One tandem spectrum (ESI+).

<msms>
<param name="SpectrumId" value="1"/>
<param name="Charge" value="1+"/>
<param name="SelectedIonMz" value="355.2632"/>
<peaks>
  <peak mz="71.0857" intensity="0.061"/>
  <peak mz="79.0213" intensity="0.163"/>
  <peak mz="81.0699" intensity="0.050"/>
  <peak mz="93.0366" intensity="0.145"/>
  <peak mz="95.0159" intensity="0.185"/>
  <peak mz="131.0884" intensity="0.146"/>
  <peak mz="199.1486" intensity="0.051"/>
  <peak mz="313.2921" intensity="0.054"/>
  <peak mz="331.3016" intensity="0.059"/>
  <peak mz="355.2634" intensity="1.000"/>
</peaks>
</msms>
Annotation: Best ion formula, uncertain: C24H35O2+. The call may need more than this one scan. Observed at 523 s.

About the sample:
Instrument: Q Exactive
Run details: method: C18 reverse phase, positive ESI, Q Exactive; run type: standard; material: cholic acid
Project: ONR Primary Bile acids
Keywords: GNPS, Metabolomics, Bile acids
MassIVE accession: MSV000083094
